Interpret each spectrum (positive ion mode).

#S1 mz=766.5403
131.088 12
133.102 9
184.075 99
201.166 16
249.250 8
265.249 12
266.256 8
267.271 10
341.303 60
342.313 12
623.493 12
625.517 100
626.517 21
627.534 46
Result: Ion formula C43H77NO8P+; adduct and structure open. RT = 500 s

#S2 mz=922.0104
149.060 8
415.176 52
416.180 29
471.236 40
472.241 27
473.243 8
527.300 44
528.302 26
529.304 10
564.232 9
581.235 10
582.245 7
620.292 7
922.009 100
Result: Likely siloxane background ion. A better scan would help confirm this. (p = 0.93). RT = 514 s

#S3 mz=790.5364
120.966 9
125.000 5 C2H6O4P+
164.009 26
184.074 100 C5H15NO4P+
185.076 13
341.306 8
627.536 6 C41H71O4+ (C4H6NO4P lost)
649.518 22 C43H69O4+ (C2H8NO4P lost)
650.527 13 C39H73NO4P+ (C6H4O4 lost)
651.533 23 C43H71O4+ (C2H6NO4P lost)
652.538 11
653.545 4
747.498 8 C43H72O8P+ (C2H5N lost)
790.532 11 precursor
Result: Tentative composition C45H77NO8P+. Class: Glycerophospholipids. (p = 0.71). RT = 518 s

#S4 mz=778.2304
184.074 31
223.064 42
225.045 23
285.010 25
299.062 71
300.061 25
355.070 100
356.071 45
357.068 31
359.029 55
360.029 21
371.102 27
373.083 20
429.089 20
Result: Likely siloxane background ion. (p = 0.95). RT = 532 s

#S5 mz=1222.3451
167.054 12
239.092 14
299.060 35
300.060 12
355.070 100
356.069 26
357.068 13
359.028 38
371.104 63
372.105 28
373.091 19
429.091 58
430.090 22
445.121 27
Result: Likely siloxane background ion. (p = 0.95). RT = 544 s

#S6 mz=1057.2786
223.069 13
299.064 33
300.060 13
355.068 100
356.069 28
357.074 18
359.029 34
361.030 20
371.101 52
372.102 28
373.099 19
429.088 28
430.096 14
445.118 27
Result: Likely siloxane background ion. (p = 0.95). RT = 552 s

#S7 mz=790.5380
95.086 6 C7H11+
120.967 18
164.008 30
175.146 7
184.075 100 C12H10NO+
186.079 7
231.010 6
354.277 6 C17H41NO4P+
359.211 6
627.545 7
628.538 8
649.520 43 C43H69O4+ (C2H8NO4P lost)
651.535 8 C43H71O4+ (C2H6NO4P lost)
653.538 8
Result: Tentative composition C45H77NO8P+. (p = 0.71). RT = 552 s

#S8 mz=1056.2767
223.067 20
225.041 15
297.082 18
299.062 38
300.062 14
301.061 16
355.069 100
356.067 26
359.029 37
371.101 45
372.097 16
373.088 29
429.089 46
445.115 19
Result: Likely siloxane background ion. (p = 0.95). RT = 553 s

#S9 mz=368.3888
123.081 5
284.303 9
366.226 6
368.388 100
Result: Tentative composition C24H50NO+. RT = 559 s

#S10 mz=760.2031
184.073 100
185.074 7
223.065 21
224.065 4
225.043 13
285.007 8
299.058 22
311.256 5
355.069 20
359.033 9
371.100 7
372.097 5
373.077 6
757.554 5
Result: Likely siloxane background ion. A better scan would help confirm this. (p = 0.93). RT = 569 s

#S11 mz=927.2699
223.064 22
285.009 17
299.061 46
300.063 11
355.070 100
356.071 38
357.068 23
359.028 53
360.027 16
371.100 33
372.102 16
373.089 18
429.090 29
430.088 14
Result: Likely siloxane background ion. (p = 0.95). RT = 577 s

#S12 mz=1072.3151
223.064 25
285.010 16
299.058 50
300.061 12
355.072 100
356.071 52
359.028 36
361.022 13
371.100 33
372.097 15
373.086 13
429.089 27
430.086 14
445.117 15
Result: Likely siloxane background ion. (p = 0.95). RT = 638 s

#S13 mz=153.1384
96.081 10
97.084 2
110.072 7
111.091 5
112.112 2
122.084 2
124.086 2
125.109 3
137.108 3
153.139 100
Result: Ion formula C9H17N2+; adduct and structure open. A better scan would help confirm this. RT = 729 s

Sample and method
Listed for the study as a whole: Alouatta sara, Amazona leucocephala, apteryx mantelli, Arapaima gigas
Acquired on: maXis
Material: gall bladder
Method: positive ESI, C18, maXis qTOF
Order: perciformes
Extract: methanol (100%)
Study: BileAcid - AnimalExtracts 88 positive
